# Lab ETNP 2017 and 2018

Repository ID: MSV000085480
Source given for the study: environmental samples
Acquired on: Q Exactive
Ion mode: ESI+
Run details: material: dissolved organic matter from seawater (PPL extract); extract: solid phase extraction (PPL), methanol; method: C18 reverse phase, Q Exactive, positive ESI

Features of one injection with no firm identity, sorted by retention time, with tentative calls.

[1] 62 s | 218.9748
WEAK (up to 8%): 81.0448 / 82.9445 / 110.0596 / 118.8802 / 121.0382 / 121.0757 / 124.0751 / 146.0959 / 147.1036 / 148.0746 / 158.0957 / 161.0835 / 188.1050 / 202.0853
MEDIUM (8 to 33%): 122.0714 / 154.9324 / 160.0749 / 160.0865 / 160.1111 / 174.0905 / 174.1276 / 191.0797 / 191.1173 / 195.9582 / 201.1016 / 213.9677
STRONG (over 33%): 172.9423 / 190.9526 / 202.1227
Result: Reads as inorganic or metal-containing ion.

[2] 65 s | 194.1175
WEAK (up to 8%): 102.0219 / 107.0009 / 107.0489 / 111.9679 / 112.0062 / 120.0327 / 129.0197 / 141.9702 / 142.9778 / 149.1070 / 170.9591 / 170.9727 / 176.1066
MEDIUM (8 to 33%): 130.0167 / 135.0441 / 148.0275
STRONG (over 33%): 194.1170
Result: Tentative composition C11H16NO2+.

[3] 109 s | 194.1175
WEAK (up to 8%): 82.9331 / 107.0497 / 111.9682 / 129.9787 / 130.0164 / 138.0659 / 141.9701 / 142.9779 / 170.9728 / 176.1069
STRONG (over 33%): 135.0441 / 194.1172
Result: Ion C11H16NO2+, likely [M+H]+ of C11H15NO2; structure open. This scan alone may not settle the call.
Assigned peaks: m/z 194.1172 C11H16NO2+ (precursor); m/z 176.1069 C11H14NO+; m/z 135.0441 C8H7O2+; m/z 107.0497 C7H7O+

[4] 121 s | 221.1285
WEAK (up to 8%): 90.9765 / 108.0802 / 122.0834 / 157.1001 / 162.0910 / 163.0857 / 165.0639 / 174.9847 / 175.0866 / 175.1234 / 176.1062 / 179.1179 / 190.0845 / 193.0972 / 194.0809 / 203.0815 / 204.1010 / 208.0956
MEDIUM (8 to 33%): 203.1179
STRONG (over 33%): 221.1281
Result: Ion C12H17N2O2+, likely [M+H]+ of C12H16N2O2; structure open. This scan alone may not settle the call.
Assigned peaks: m/z 221.1281 C12H17N2O2+ (precursor); m/z 203.1179 C12H15N2O+; m/z 193.0972 C10H13N2O2+; m/z 179.1179 C10H15N2O+; m/z 176.1062 C11H14NO+; m/z 175.1234 C11H15N2+; m/z 175.0866 C10H11N2O+; m/z 163.0857 C9H11N2O+; m/z 162.0910 C10H12NO+; m/z 108.0802 C7H10N+

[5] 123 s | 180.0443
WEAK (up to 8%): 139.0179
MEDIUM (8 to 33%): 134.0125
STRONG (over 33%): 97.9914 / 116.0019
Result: Likely calcium adduct ion: CaC6H10N3O+.

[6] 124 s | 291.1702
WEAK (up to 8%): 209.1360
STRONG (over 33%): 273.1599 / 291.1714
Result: Tentatively Procaterol, CCC(NC(C)C)C(O)c1ccc(O)c2nc(O)ccc12 or a related isomer (C16H22N2O3, [M+H]+).
Assigned peaks: m/z 291.1714 C16H23N2O3+ (precursor); m/z 273.1599 C16H21N2O2+
Structure candidates for C16H22N2O3 [M+H]+, most likely first: Procaterol, CCC(NC(C)C)C(O)c1ccc(O)c2nc(O)ccc12: 0.39; CC1CC23NC4CCN2C(=O)CCC32C(CC(=O)C42)C1O (in silico): 0.03; none of these: 0.58

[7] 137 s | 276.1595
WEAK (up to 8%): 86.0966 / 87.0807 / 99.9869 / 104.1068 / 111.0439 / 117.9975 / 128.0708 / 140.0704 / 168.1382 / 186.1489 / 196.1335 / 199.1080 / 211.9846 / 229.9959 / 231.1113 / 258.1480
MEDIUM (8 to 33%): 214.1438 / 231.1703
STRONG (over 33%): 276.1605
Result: Tentative composition C16H22NO3+.

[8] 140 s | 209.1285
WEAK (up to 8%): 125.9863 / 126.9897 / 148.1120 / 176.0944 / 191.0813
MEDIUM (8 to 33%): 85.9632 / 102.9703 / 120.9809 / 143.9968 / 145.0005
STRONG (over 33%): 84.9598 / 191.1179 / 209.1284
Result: Tentative composition C11H17N2O2+.

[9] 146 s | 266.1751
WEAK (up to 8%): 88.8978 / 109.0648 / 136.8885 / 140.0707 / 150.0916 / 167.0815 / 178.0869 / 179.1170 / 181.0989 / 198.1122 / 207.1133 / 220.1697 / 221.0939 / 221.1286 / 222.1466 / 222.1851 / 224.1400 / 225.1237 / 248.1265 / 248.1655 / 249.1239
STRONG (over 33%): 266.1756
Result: Composition C15H24NO3+; not identified further.

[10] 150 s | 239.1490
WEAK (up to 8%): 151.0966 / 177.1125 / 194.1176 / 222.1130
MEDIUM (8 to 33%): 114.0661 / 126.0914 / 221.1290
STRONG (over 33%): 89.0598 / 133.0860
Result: By mass alone: 133.0860 C6H13O3+, 126.0914 C7H12NO+, 114.0661 C4H8N3O+, 89.0598 C4H9O2+.

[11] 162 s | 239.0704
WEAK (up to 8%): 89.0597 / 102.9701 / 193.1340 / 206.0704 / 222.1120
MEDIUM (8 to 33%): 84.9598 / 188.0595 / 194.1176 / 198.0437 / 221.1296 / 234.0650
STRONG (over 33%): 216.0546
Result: Likely calcium adduct ion: CaC9H15N2O3+.

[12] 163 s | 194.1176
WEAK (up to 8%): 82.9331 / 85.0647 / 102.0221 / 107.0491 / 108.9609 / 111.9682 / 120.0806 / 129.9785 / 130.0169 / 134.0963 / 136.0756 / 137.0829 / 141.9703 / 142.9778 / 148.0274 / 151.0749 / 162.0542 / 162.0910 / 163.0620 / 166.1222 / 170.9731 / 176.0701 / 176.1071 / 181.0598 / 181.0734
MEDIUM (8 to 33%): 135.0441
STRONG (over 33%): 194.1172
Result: Ion C11H16NO2+, likely [M+H]+ of C11H15NO2; structure open.
Assigned peaks: m/z 194.1172 C11H16NO2+ (precursor); m/z 176.1071 C11H14NO+; m/z 166.1222 C10H16NO+; m/z 162.0910 C10H12NO+; m/z 151.0749 C9H11O2+; m/z 137.0829 C8H11NO+•; m/z 136.0756 C8H10NO+; m/z 135.0441 C8H7O2+; m/z 134.0963 C9H12N+; m/z 120.0806 C8H10N+; m/z 107.0491 C7H7O+; m/z 85.0647 C5H9O+

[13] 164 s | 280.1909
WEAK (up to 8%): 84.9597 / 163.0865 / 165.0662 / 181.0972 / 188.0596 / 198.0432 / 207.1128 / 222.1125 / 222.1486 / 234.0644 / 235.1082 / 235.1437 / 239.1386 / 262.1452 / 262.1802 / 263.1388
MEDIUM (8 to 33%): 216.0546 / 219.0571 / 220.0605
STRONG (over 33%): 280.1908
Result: Tentative composition C16H26NO3+.

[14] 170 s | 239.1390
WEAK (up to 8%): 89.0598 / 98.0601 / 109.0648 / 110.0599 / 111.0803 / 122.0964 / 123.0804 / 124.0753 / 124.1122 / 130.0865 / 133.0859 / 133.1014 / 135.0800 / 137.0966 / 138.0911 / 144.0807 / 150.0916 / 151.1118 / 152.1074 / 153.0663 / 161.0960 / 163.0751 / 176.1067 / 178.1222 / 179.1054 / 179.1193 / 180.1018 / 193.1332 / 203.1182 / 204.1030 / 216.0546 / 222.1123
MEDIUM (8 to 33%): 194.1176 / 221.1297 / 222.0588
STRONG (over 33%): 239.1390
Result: Composition C12H19N2O3+; not identified further.
Assigned peaks: m/z 239.1390 C12H19N2O3+ (precursor); m/z 222.1123 C12H16NO3+; m/z 204.1030 C12H14NO2+; m/z 203.1182 C12H15N2O+; m/z 194.1176 C11H16NO2+; m/z 193.1332 C11H17N2O+; m/z 180.1018 C10H14NO2+; m/z 178.1222 C11H16NO+; m/z 176.1067 C11H14NO+; m/z 163.0751 C10H11O2+; m/z 161.0960 C11H13O+; m/z 153.0663 C7H9N2O2+; m/z 152.1074 C9H14NO+; m/z 151.1118 C10H15O+; m/z 150.0916 C9H12NO+; m/z 144.0807 C10H10N+; m/z 138.0911 C8H12NO+; m/z 137.0966 C9H13O+; m/z 135.0800 C9H11O+; m/z 133.1014 C10H13+; m/z 130.0865 C6H12NO2+; m/z 124.1122 C8H14N+; m/z 124.0753 C7H10NO+; m/z 123.0804 C8H11O+; m/z 122.0964 C8H12N+; m/z 111.0803 C7H11O+; m/z 110.0599 C6H8NO+; m/z 109.0648 C7H9O+; m/z 98.0601 C5H8NO+

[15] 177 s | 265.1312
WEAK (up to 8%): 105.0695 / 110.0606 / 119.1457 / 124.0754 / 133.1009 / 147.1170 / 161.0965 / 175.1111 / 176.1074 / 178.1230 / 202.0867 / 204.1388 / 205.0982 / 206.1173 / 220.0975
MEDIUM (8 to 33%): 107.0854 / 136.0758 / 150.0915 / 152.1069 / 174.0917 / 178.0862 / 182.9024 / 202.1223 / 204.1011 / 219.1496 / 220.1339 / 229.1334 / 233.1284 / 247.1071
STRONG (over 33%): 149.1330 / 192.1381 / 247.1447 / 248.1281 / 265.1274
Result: By mass alone: 152.1069 C9H14NO+, 150.0915 C9H12NO+, 149.1330 C11H17+, 147.1170 C11H15+, 136.0758 C8H10NO+, 133.1009 C10H13+, 124.0754 C7H10NO+, 110.0606 C6H8NO+, 107.0854 C8H11+, 105.0695 C8H9+.

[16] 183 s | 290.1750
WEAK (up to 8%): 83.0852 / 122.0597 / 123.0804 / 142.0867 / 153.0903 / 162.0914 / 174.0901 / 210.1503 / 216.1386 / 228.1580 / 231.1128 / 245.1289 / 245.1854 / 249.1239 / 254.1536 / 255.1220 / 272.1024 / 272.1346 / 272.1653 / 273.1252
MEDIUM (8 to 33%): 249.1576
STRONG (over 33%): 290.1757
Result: Tentative composition C17H24NO3+.
